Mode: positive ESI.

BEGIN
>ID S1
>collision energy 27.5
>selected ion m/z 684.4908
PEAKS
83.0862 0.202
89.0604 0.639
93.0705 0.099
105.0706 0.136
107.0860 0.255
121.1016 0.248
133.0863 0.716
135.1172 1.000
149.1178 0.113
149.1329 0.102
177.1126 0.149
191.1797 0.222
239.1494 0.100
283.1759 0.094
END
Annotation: Ion C34H70NO12+, likely [M+NH4]+ of C34H66O12; structure open. tR 1.9 min.
Structure candidates for C34H66O12 [M+NH4]+, most likely first: CC(C)CC(C)(C#CC(C)(CC(C)C)OCCOCCOCCOCCOCCO)OCCOCCOCCOCCOCCO (0.35); something else (0.65)
Assigned peaks: 283.1759: C12H27O7+; 239.1494: C10H23O6+; 191.1797: C14H23+; 177.1126: C8H17O4+; 149.1329: C11H17+; 149.1178: C7H17O3+; 135.1172: C10H15+; 133.0863: C6H13O3+; 121.1016: C9H13+; 107.0860: C8H11+; 105.0706: C8H9+; 93.0705: C7H9+; 89.0604: C4H9O2+; 83.0862: C6H11+

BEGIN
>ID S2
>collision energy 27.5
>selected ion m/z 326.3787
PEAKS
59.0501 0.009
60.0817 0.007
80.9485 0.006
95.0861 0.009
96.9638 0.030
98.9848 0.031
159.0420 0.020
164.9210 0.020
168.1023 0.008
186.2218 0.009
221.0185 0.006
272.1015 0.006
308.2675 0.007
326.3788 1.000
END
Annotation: Tentative composition C22H48N+. tR 1.8 min.

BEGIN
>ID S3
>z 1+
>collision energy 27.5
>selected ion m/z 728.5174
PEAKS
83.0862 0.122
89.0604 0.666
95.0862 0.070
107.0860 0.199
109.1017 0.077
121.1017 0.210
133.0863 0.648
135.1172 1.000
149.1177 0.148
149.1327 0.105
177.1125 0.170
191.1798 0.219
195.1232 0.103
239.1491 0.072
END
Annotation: Tentative composition C36H74NO13+. This spectrum alone may not be enough to confirm it. tR 1.9 min.
Structure candidates for C36H70O13 [M+NH4]+, most likely first: CCCCCCCCCC(=O)OCCOCCOCCOCCOCCOCCOCCOCCOCCOCCOC(=O)CCCCC (0.12); CCCCC(CC)C(=O)OCCOCCOCCOCCOCCOCCOCCOCCOCCOCCOC(=O)C(CC)CCCC (0.08); CCCCCCCC(=O)OCCOCCOCCOCCOCCOCCOCCOCCOCCOCCOC(=O)C(CC)CCCC (0.04); something else (0.76)
Assigned peaks: 239.1491: C10H23O6+; 195.1232: C8H19O5+; 191.1798: C14H23+; 177.1125: C8H17O4+; 149.1327: C11H17+; 149.1177: C7H17O3+; 135.1172: C10H15+; 133.0863: C6H13O3+; 121.1017: C9H13+; 109.1017: C8H13+; 107.0860: C8H11+; 95.0862: C7H11+; 89.0604: C4H9O2+; 83.0862: C6H11+

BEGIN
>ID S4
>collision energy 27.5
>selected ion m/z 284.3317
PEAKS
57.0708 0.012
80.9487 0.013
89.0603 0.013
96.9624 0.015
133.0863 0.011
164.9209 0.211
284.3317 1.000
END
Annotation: Composition C19H42N+; not identified further. This scan alone may not settle the call. tR 1.9 min.

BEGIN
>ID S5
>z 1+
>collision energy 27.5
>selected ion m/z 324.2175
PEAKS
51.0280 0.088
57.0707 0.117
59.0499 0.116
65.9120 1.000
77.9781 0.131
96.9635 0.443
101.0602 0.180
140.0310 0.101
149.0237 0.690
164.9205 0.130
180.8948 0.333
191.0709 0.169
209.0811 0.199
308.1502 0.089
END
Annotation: Composition C18H30NO4+; not identified further. Much of the strong signal is not assigned to this ion. tR 2.0 min.

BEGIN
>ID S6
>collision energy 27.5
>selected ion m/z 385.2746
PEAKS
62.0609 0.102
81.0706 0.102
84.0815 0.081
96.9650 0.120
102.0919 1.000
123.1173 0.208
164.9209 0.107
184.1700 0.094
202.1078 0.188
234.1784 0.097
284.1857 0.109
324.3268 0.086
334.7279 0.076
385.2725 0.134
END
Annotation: Tentative composition C25H37O3+. This spectrum alone may not be enough to confirm it. Much of the strong signal is not assigned to this ion. tR 2.0 min.

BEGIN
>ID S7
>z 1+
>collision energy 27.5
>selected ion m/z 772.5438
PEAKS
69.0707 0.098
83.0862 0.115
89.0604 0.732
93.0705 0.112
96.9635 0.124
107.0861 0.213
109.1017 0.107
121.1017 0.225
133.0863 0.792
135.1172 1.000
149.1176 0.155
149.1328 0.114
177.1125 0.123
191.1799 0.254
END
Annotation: Tentative composition C38H78NO14+. This spectrum alone may not be enough to confirm it. tR 2.0 min.
Assigned peaks: 191.1799: C14H23+; 177.1125: C8H17O4+; 149.1328: C11H17+; 149.1176: C7H17O3+; 135.1172: C10H15+; 133.0863: C6H13O3+; 121.1017: C9H13+; 109.1017: C8H13+; 107.0861: C8H11+; 93.0705: C7H9+; 89.0604: C4H9O2+; 83.0862: C6H11+; 69.0707: C5H9+

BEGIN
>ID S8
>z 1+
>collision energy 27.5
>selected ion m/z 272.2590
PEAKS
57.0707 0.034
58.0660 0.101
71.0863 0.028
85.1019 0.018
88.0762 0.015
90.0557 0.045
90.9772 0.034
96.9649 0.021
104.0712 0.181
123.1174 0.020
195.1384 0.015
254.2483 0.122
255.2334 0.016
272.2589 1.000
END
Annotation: [M+H]+ of C16H33NO2; probably 2-(Dodecyldimethylammonio)acetate, CCCCCCCCCCCC[N+](C)(C)CC(=O)[O-] or a near isomer. tR 1.9 min.
Structure candidates for C16H33NO2 [M+H]+, most likely first: 2-(Dodecyldimethylammonio)acetate, CCCCCCCCCCCC[N+](C)(C)CC(=O)[O-] (0.70); something else (0.30)
Assigned peaks: 272.2589: C16H34NO2+ (precursor); 255.2334: C16H31O2+ loss of NH3; 254.2483: C16H32NO+ loss of H2O; 123.1174: C9H15+; 104.0712: C4H10NO2+; 90.0557: C3H8NO2+; 88.0762: C4H10NO+; 85.1019: C6H13+; 71.0863: C5H11+; 58.0660: C3H8N+; 57.0707: C4H9+

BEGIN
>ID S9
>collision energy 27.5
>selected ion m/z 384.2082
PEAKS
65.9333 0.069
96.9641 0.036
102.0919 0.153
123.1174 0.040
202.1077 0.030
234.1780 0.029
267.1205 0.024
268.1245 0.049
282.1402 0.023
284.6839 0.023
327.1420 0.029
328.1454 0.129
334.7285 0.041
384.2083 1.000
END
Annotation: Composition C18H32NaO7+; not identified further. The selected precursor is its M+1 isotope peak. tR 2.0 min.

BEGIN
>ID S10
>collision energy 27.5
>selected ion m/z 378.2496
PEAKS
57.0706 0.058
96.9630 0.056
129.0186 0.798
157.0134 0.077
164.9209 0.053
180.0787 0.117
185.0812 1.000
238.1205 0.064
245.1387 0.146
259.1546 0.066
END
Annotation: [M+NH4]+ of C18H32O7, probably Tributyl citrate, CCCCOC(=O)CC(O)(CC(=O)OCCCC)C(=O)OCCCC. Likely class: Carboxylic acids and derivatives. tR 2.0 min.
Structure candidates for C18H32O7 [M+NH4]+, most likely first: Tributyl citrate, CCCCOC(=O)CC(O)(CC(=O)OCCCC)C(=O)OCCCC (0.72); tris(2-methylpropyl) 2-hydroxypropane-1,2,3-tricarboxylate, CC(C)COC(=O)CC(O)(CC(=O)OCC(C)C)C(=O)OCC(C)C (0.05); dibutyl 2-(1-butylperoxyethenyl)-2-hydroxybutanedioate, C=C(OOCCCC)C(O)(CC(=O)OCCCC)C(=O)OCCCC (0.03); something else (0.20)
Assigned peaks: 259.1546: C13H23O5+; 245.1387: C12H21O5+ (*C(O)(CC(=O)OCCCC)C(=O)OCCCC); 185.0812: C9H13O4+; 180.0787: C10H12O3+•; 157.0134: C6H5O5+; 129.0186: C5H5O4+; 57.0706: C4H9+ (*CCCC)

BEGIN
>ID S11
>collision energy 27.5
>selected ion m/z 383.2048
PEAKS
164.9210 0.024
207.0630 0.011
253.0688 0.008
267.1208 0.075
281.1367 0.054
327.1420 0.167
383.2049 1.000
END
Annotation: [M+Na]+ of C18H32O7, probably Tributyl citrate, CCCCOC(=O)CC(O)(CC(=O)OCCCC)C(=O)OCCCC. Likely class: Carboxylic acids and derivatives. tR 2.0 min.
Structure candidates for C18H32O7 [M+Na]+, most likely first: Tributyl citrate, CCCCOC(=O)CC(O)(CC(=O)OCCCC)C(=O)OCCCC (0.88); tris(2-methylpropyl) 2-hydroxypropane-1,2,3-tricarboxylate, CC(C)COC(=O)CC(O)(CC(=O)OCC(C)C)C(=O)OCC(C)C (0.06); something else (0.06)
Assigned peaks: 383.2049: C18H32NaO7+ (precursor); 327.1420: C14H24NaO7+ loss of C4H8; 281.1367: C13H22NaO5+; 267.1208: C12H20NaO5+; 253.0688: C10H14NaO6+; 207.0630: C9H12NaO4+

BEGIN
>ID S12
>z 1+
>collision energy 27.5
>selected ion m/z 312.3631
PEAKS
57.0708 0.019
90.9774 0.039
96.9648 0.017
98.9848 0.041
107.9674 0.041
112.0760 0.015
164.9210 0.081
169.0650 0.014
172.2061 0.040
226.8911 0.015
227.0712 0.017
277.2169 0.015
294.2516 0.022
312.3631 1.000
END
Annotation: Small ions: 172.2061 C11H26N+, 112.0760 C6H10NO+. tR 2.0 min.

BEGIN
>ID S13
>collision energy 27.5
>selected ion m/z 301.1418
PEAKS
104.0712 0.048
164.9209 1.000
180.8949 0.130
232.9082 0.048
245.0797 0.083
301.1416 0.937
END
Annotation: Composition C16H22NaO4+; not identified further. Another ion of the same compound would help confirm this. Much of the strong signal is not assigned to this ion. The spectrum may be mixed. tR 1.8 min.

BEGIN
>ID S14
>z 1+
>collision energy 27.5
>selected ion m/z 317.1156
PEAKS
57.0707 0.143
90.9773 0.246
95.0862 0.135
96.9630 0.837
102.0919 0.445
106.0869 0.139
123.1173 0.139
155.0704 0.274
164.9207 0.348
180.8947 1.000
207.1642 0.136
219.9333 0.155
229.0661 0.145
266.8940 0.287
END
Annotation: Composition C16H22KO4+; not identified further. Another ion of the same compound would help confirm this. Much of the strong signal is not assigned to this ion. tR 1.9 min.

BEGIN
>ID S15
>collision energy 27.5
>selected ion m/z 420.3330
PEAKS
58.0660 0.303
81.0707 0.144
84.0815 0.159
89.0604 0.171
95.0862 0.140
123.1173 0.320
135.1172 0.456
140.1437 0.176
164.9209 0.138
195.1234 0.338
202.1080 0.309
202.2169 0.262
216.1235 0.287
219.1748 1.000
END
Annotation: Composition C22H46NO6+; not identified further. This scan alone may not settle the call. The spectrum may be mixed. tR 1.9 min.
Assigned peaks: 219.1748: C15H23O+; 216.1235: C10H18NO4+; 202.2169: C12H28NO+; 202.1080: C9H16NO4+; 195.1234: C8H19O5+; 135.1172: C10H15+; 123.1173: C9H15+; 95.0862: C7H11+; 81.0707: C6H9+

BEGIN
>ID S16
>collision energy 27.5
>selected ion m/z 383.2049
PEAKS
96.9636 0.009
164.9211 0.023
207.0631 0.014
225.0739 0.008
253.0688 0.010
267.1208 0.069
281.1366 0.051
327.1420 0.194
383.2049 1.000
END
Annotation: [M+Na]+ of C18H32O7, probably Tributyl citrate, CCCCOC(=O)CC(O)(CC(=O)OCCCC)C(=O)OCCCC. Likely class: Carboxylic acids and derivatives. tR 1.8 min.
Structure candidates for C18H32O7 [M+Na]+, most likely first: Tributyl citrate, CCCCOC(=O)CC(O)(CC(=O)OCCCC)C(=O)OCCCC (0.88); tris(2-methylpropyl) 2-hydroxypropane-1,2,3-tricarboxylate, CC(C)COC(=O)CC(O)(CC(=O)OCC(C)C)C(=O)OCC(C)C (0.06); something else (0.06)
Assigned peaks: 383.2049: C18H32NaO7+ (precursor); 327.1420: C14H24NaO7+ loss of C4H8; 281.1366: C13H22NaO5+; 267.1208: C12H20NaO5+; 253.0688: C10H14NaO6+; 225.0739: C9H14NaO5+; 207.0631: C9H12NaO4+

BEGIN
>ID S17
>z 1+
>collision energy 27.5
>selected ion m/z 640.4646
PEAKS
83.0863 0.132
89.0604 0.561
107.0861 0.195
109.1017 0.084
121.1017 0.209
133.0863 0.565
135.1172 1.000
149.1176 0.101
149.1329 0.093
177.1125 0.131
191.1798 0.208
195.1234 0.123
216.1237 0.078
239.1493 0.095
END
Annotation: Tentative composition C32H66NO11+. This spectrum alone may not be enough to confirm it. tR 1.9 min.
Assigned peaks: 239.1493: C10H23O6+; 216.1237: C10H18NO4+; 195.1234: C8H19O5+; 191.1798: C14H23+; 177.1125: C8H17O4+; 149.1329: C11H17+; 149.1176: C7H17O3+; 135.1172: C10H15+; 133.0863: C6H13O3+; 121.1017: C9H13+; 109.1017: C8H13+; 107.0861: C8H11+; 89.0604: C4H9O2+; 83.0863: C6H11+

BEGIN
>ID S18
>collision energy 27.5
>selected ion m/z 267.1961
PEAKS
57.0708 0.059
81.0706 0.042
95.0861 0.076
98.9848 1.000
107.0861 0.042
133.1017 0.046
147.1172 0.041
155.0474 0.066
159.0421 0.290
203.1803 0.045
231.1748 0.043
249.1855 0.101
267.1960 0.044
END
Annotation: Composition C16H27O3+; not identified further. Much of the strong signal is not assigned to this ion. The spectrum may be mixed. tR 2.0 min.

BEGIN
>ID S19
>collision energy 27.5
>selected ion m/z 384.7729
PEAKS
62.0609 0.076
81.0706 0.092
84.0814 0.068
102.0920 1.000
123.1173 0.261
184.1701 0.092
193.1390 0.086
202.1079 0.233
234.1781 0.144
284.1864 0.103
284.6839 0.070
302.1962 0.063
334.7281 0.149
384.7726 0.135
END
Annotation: Small ions: 123.1173 C9H15+, 102.0920 C5H12NO+, 84.0814 C5H10N+, 81.0706 C6H9+. tR 1.8 min.

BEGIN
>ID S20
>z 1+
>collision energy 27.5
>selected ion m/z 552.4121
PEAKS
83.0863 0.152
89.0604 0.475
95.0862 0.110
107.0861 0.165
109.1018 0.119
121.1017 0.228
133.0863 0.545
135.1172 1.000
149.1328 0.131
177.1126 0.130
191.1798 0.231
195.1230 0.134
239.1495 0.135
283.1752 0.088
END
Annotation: Tentative composition C28H58NO9+. tR 1.9 min.
Assigned peaks: 283.1752: C12H27O7+; 239.1495: C10H23O6+; 195.1230: C8H19O5+; 191.1798: C14H23+; 177.1126: C8H17O4+; 149.1328: C11H17+; 135.1172: C10H15+; 133.0863: C6H13O3+; 121.1017: C9H13+; 109.1018: C8H13+; 107.0861: C8H11+; 95.0862: C7H11+; 89.0604: C4H9O2+; 83.0863: C6H11+

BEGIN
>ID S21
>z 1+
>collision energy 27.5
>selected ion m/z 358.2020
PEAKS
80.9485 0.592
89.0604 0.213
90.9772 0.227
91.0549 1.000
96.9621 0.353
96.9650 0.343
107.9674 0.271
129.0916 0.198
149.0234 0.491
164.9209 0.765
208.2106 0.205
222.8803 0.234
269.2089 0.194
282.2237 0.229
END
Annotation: Tentative composition C21H28NO4+. tR 1.8 min.

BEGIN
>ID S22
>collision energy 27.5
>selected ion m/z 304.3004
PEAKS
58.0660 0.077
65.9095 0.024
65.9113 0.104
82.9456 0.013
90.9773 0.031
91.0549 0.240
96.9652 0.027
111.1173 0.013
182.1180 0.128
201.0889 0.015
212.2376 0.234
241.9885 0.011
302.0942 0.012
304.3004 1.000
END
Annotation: Tentatively Benzododecinium, CCCCCCCCCCCC[N+](C)(C)Cc1ccccc1 or a related isomer (C21H38N, [M]+). This spectrum alone may not be enough to confirm it. tR 2.0 min.
Structure candidates for C21H38N [M]+, most likely first: Benzododecinium, CCCCCCCCCCCC[N+](C)(C)Cc1ccccc1 (0.60); something else (0.40)
Assigned peaks: 304.3004: C21H38N+ (precursor); 212.2376: C14H30N+ loss of C7H8; 111.1173: C8H15+; 91.0549: C7H7+; 58.0660: C3H8N+

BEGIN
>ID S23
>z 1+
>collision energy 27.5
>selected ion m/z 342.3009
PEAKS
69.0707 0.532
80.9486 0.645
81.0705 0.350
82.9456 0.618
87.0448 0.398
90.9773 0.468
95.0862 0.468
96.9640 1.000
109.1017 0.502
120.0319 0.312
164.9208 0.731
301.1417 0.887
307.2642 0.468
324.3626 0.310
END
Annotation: Composition C20H40NO3+; not identified further. This scan alone may not settle the call. tR 1.8 min.

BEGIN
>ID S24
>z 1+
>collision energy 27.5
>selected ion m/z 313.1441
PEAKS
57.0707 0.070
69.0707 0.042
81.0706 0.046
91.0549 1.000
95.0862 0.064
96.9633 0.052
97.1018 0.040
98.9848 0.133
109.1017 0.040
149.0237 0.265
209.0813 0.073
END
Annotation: [M+H]+ of C19H20O4; probably Benzyl butyl phthalate, CCCCOC(=O)c1ccccc1C(=O)OCc1ccccc1 or a near isomer. Likely class: Benzene and substituted derivatives. The spectrum may be mixed. tR 1.9 min.
Structure candidates for C19H20O4 [M+H]+, most likely first: Benzyl butyl phthalate, CCCCOC(=O)c1ccccc1C(=O)OCc1ccccc1 (0.89); something else (0.11)
Assigned peaks: 209.0813: C11H13O4+; 149.0237: C8H5O3+; 109.1017: C8H13+; 97.1018: C7H13+; 95.0862: C7H11+; 91.0549: C7H7+; 81.0706: C6H9+; 69.0707: C5H9+; 57.0707: C4H9+

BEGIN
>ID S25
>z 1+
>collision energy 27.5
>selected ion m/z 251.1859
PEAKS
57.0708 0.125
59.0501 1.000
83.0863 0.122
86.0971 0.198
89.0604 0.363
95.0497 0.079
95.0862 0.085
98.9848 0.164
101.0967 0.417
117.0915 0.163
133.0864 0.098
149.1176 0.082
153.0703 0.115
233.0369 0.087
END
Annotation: Small ions: 149.1176 C7H17O3+, 133.0864 C6H13O3+, 117.0915 C6H13O2+, 101.0967 C6H13O+, 89.0604 C4H9O2+, 86.0971 C5H12N+. Possible markers: 89.0604 (polyethylene glycol unit), 86.0971 (leucine or isoleucine immonium). tR 1.9 min.

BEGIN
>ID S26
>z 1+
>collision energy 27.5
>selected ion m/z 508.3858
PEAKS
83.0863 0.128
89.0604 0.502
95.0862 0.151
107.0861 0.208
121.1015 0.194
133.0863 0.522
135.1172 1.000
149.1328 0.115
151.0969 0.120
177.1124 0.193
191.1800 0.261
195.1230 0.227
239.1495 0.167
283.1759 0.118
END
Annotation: Ion C26H54NO8+, likely [M+NH4]+ of C26H50O8; structure open. tR 1.9 min.
Assigned peaks: 283.1759: C12H27O7+; 239.1495: C10H23O6+; 195.1230: C8H19O5+; 191.1800: C14H23+; 177.1124: C8H17O4+; 151.0969: C6H15O4+; 149.1328: C11H17+; 135.1172: C10H15+; 133.0863: C6H13O3+; 121.1015: C9H13+; 107.0861: C8H11+; 95.0862: C7H11+; 89.0604: C4H9O2+; 83.0863: C6H11+

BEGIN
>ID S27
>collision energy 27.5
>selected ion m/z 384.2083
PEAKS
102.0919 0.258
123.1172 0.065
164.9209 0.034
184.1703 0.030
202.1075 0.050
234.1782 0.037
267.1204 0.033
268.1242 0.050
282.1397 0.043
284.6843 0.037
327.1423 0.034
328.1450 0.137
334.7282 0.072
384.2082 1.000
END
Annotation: Composition C18H32NaO7+; not identified further. The selected precursor is its M+1 isotope peak. tR 1.8 min.

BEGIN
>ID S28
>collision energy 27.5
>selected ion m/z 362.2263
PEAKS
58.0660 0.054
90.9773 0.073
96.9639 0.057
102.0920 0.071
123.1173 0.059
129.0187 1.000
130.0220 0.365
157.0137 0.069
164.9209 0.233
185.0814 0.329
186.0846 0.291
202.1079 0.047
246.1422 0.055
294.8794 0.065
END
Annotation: [M+H]+ of C18H32O7, probably Tributyl citrate, CCCCOC(=O)CC(O)(CC(=O)OCCCC)C(=O)OCCCC. The selected precursor is its M+1 isotope peak. tR 1.8 min.

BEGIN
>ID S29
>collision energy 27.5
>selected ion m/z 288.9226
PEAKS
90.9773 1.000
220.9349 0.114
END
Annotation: Likely inorganic or metal-containing ion. This scan alone may not settle the call. tR 2.0 min.

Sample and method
Organism: Homo sapiens
Acquired on: Thermo Q Exactive Orbitrap
Preparation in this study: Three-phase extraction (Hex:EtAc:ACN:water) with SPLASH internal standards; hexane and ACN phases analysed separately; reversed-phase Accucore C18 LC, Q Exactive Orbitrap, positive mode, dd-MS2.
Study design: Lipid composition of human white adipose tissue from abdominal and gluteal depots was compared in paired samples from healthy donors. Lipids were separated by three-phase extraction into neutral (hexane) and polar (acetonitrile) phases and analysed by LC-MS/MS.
Extract: acetonitrile phase (polar lipids)
Material: adipose tissue
Clinical group: healthy
Sample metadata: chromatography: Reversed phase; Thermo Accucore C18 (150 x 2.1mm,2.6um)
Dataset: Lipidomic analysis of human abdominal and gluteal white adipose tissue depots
